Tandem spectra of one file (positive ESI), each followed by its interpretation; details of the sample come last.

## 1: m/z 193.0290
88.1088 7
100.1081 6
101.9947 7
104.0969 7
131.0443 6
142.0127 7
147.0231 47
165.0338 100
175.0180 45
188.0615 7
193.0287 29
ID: Losses from the precursor: H2O to 175.0180, CO to 165.0338, CH2O2 to 147.0231. Formula: undetermined. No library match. Observed at 346 s.

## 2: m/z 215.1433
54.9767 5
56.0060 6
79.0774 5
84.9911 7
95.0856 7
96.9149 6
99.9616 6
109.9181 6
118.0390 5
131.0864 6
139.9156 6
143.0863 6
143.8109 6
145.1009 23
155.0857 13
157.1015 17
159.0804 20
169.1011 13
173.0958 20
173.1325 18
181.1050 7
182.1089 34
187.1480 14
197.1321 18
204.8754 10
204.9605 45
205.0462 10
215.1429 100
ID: Composition C15H19O+; not identified further. Observed at 387 s.
Annotated peaks: 215.1429: precursor | 197.1321: C15H17+ (H2O lost) | 187.1480: C14H19+ (CO lost) | 182.1089: C14H14+• | 173.1325: C13H17+ (C2H2O lost) | 173.0958: C12H13O+ (C3H6 lost) | 169.1011: C13H13+ (C2H6O lost) | 159.0804: C11H11O+ (C4H8 lost) | 157.1015: C12H13+ (C3H6O lost) | 155.0857: C12H11+ (C3H8O lost) | 145.1009: C11H13+ (C4H6O lost) | 143.0863: C11H11+ (C4H8O lost) | 131.0864: C10H11+ (C5H8O lost) | 95.0856: C7H11+

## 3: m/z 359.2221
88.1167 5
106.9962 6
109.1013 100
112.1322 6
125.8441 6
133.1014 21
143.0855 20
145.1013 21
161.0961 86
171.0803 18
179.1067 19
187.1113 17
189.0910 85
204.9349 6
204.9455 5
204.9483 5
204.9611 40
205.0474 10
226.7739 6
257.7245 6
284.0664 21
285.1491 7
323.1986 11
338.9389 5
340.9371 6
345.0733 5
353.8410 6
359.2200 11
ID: C22H31O4+; most likely C22H30O4 as [M+H]+. No structure assigned. Observed at 426 s.
Annotated peaks: 359.2200: precursor | 285.1491: C18H21O3+ (C4H10O lost) | 189.0910: C12H13O2+ | 187.1113: C13H15O+ | 179.1067: C11H15O2+ | 171.0803: C12H11O+ | 161.0961: C11H13O+ | 145.1013: C11H13+ | 143.0855: C11H11+ | 133.1014: C10H13+ | 109.1013: C8H13+

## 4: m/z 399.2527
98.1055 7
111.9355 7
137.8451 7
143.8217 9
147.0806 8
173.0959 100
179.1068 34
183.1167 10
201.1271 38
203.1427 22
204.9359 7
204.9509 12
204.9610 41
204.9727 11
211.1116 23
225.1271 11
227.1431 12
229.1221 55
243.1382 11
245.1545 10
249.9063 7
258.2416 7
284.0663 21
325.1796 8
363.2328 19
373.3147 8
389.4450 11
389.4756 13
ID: Ion formula probably C25H35O4+. This scan alone may not settle the call. Observed at 637 s.
Annotated peaks: 363.2328: C25H31O2+ (2 H2O lost) | 325.1796: C21H25O3+ (C4H10O lost) | 245.1545: C16H21O2+ | 243.1382: C16H19O2+ | 229.1221: C15H17O2+ | 227.1431: C16H19O+ | 225.1271: C16H17O+ | 211.1116: C15H15O+ | 203.1427: C14H19O+ | 201.1271: C14H17O+ | 183.1167: C14H15+ | 179.1068: C11H15O2+ | 173.0959: C12H13O+ | 147.0806: C10H11O+

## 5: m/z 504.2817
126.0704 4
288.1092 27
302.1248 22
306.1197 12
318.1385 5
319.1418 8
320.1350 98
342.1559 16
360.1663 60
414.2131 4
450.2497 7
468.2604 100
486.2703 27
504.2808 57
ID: Losses from the precursor: H2O to 486.2703, 2 H2O to 468.2604. Formula: undetermined. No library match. Observed at 812 s.

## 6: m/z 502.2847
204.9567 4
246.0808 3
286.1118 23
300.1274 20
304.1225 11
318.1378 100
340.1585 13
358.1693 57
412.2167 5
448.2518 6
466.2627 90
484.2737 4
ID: Losses from the precursor: 2 H2O to 466.2627. Formula: undetermined. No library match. Observed at 821 s.

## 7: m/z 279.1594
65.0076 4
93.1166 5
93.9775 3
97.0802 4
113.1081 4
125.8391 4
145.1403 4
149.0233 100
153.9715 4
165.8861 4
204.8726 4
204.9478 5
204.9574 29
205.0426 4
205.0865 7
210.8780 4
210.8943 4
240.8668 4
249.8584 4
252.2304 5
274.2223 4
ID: [M+H]+ of C16H22O4; a weak lead is Dibutyl phthalate, CCCCOC(=O)c1ccccc1C(=O)OCCCC or something close to it. Likely class: Benzene and substituted derivatives. Observed at 945 s.
Chance of each structure for C16H22O4 [M+H]+: Dibutyl phthalate, CCCCOC(=O)c1ccccc1C(=O)OCCCC (34%) | Butyl isobutyl phthalate, CCCCOC(=O)c1ccccc1C(=O)OCC(C)C (6%) | Diisobutyl phthalate, CC(C)COC(=O)c1ccccc1C(=O)OCC(C)C (4%) | not listed (56%)
Annotated peaks: 205.0865: C12H13O3+ (C4H10O lost) | 149.0233: C8H5O3+

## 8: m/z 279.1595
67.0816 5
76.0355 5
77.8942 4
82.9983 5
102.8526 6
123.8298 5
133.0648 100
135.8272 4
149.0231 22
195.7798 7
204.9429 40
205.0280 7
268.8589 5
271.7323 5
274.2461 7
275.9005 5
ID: C16H23O4+; most likely C16H22O4 as [M+H]+. No structure assigned. Observed at 1300 s.
Annotated peaks: 149.0231: C8H5O3+ | 133.0648: C9H9O+

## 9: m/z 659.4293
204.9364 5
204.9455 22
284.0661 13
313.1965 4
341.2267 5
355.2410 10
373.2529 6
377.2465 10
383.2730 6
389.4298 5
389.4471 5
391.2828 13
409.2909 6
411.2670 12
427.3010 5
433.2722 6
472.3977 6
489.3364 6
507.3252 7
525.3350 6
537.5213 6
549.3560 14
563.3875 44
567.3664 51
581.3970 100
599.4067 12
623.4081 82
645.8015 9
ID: Ion formula probably C42H59O6+. Observed at 1369 s.
Annotated peaks: 623.4081: C42H55O4+ (2 H2O lost) | 567.3664: C35H51O6+ (C7H8 lost) | 563.3875: C40H51O2+ (C2H8O4 lost) | 549.3560: C35H49O5+ | 525.3350: C36H45O3+ | 489.3364: C33H45O3+ | 383.2730: C29H35+ | 377.2465: C26H33O2+ | 373.2529: C27H33O+ | 355.2410: C27H31+ | 341.2267: C26H29+

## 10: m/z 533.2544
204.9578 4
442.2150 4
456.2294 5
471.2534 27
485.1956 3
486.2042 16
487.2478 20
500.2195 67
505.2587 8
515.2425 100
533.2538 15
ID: C33H33N4O3+; most likely C33H32N4O3 as [M+H]+. No structure assigned. Likely class: Tetrapyrroles and derivatives. This scan alone may not settle the call. Observed at 1517 s.
Annotated peaks: 533.2538: precursor | 505.2587: C32H33N4O2+ (CO lost) | 500.2195: C32H28N4O2+• | 487.2478: C32H31N4O+ (CH2O2 lost) | 486.2042: C31H26N4O2+• | 471.2534: C32H31N4+ (CH2O3 lost) | 456.2294: C28H30N3O3+ (C5H3N lost)

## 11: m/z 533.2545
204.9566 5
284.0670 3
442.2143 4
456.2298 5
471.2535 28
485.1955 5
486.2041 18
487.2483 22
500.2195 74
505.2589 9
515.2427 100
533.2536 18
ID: C33H33N4O3+; most likely C33H32N4O3 as [M+H]+. No structure assigned. Likely class: Tetrapyrroles and derivatives. Observed at 1542 s.
Annotated peaks: 533.2536: precursor | 515.2427: C33H31N4O2+ (H2O lost) | 505.2589: C32H33N4O2+ (CO lost) | 500.2195: C32H28N4O2+• | 487.2483: C32H31N4O+ (CH2O2 lost) | 486.2041: C31H26N4O2+• | 471.2535: C32H31N4+ (CH2O3 lost)

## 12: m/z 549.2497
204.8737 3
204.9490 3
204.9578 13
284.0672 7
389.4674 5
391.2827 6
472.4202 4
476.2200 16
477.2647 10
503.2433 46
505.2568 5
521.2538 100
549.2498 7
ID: Losses from the precursor: CO to 521.2538, CH2O2 to 503.2433. Formula: undetermined. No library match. Observed at 1552 s.

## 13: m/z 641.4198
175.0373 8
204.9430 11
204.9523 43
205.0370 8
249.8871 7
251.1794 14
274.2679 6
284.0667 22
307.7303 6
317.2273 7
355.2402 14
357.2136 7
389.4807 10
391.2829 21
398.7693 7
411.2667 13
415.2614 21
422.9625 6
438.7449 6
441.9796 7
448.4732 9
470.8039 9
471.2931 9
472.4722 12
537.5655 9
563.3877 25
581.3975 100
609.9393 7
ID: Composition C42H57O5+; not identified further. This scan alone may not settle the call. Observed at 1576 s.

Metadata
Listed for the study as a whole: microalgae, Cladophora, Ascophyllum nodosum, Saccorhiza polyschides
Mass spectrometer: LTQ Orbitrap
Sample metadata: strain: CCAP 941-1A; material: microalgal culture extract; extract: ethyl acetate
Study: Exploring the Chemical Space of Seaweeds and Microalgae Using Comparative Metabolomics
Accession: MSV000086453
